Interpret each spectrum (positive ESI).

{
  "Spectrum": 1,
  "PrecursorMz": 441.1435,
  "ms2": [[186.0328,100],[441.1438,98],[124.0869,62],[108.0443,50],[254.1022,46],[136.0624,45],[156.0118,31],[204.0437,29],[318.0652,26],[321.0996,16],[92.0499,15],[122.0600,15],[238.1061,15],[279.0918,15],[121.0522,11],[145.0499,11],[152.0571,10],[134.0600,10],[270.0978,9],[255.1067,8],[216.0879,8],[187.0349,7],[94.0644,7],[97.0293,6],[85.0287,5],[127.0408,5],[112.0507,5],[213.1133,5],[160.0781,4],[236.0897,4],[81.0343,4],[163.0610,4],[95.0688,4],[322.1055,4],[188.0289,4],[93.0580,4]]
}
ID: Likely Cc1cc(C)nc(NS(=O)(=O)c2ccc(NC3OC(CO)C(O)C(O)C3O)cc2)n1 (C18H24N4O7S, [M+H]+). Class: Benzene and substituted derivatives. Confidence 0.76. tR 117 s.
Chance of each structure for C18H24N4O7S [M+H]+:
- 0.76 Cc1cc(C)nc(NS(=O)(=O)c2ccc(NC3OC(CO)C(O)C(O)C3O)cc2)n1
- 0.24 none of these
Fragment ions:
- 81.0343 = C5H5O+
- 85.0287 = C4H5O2+
- 92.0499 = C6H6N+
- 94.0644 = C6H8N+
- 97.0293 = C5H5O2+
- 108.0443 = C6H6NO+
- 112.0507 = C4H6N3O+
- 121.0522 = C7H7NO+•
- 122.0600 = C7H8NO+
- 124.0869 = C6H10N3+ (*Nc1nc(C)cc(C)n1)
- 134.0600 = C8H8NO+
- 136.0624 = C7H8N2O+•
- 152.0571 = C7H8N2O2+•
- 156.0118 = C6H6NO2S+
- 160.0781 = C7H14NOS+
- 213.1133 = C12H13N4+
- 238.1061 = C12H16NO4+
- 254.1022 = C12H16NO5+ (*c1ccc(NC2OC(CO)C(O)C(O)C2O)cc1)
- 270.0978 = C12H16NO6+ (C6H9N3OS lost)
- 318.0652 = C12H16NO7S+ (*S(=O)(=O)c1ccc(NC2OC(CO)C(O)C(O)C2O)cc1)
- 441.1438 = C18H25N4O7S+ precursor

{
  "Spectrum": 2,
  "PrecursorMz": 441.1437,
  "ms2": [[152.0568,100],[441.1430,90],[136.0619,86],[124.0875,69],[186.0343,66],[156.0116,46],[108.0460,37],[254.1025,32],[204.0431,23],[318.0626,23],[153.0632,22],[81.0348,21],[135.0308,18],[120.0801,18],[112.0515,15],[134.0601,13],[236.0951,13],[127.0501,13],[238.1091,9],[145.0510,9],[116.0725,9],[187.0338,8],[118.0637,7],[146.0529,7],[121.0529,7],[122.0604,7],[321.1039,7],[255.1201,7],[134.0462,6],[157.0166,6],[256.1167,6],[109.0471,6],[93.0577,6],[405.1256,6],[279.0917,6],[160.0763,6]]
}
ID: Likely Cc1cc(C)nc(NS(=O)(=O)c2ccc(NC3OC(CO)C(O)C(O)C3O)cc2)n1 (C18H24N4O7S, [M+H]+). Confidence 0.71. tR 120 s.
Chance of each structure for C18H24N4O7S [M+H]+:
- 0.71 Cc1cc(C)nc(NS(=O)(=O)c2ccc(NC3OC(CO)C(O)C(O)C3O)cc2)n1
- 0.29 none of these
Fragment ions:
- 120.0801 = C8H10N+
- 122.0604 = C7H8NO+
- 124.0875 = C6H10N3+ (*Nc1nc(C)cc(C)n1)
- 127.0501 = C5H7N2O2+
- 134.0601 = C8H8NO+
- 135.0308 = C5H3N4O+
- 136.0619 = C7H8N2O+•
- 145.0510 = C7H5N4+
- 152.0568 = C7H8N2O2+•
- 156.0116 = C6H6NO2S+
- 160.0763 = C10H10NO+
- 187.0338 = C6H7N2O5+
- 236.0951 = C9H18NO4S+
- 254.1025 = C12H16NO5+ (*c1ccc(NC2OC(CO)C(O)C(O)C2O)cc1)
- 279.0917 = C12H15N4O2S+ (*Nc1ccc(S(=O)(=O)Nc2nc(C)cc(C)n2)cc1)
- 441.1430 = C18H25N4O7S+ precursor

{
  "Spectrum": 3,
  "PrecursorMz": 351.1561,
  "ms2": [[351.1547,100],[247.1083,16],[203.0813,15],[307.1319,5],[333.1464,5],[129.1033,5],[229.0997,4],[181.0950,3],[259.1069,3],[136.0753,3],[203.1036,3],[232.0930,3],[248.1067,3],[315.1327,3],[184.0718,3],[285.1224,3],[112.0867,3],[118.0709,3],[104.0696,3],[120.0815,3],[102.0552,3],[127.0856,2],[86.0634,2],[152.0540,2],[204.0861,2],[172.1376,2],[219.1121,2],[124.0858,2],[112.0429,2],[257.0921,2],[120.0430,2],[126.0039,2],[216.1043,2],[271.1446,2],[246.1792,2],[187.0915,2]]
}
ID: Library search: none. No confident formula. Precursor loses H2O to 333.1464. Fragments with one fitting formula: 120.0815 C8H10N+, 104.0696 C4H10NO2+, 102.0552 C4H8NO2+. Possible markers: 120.0815 (phenylalanine immonium). tR 127 s.

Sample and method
Mass spectrometer: impact
Run type: medium control
Medium: Soothill artificial sputum medium
Setting: static 24-well plate, 37 C
Time: 72 h
Data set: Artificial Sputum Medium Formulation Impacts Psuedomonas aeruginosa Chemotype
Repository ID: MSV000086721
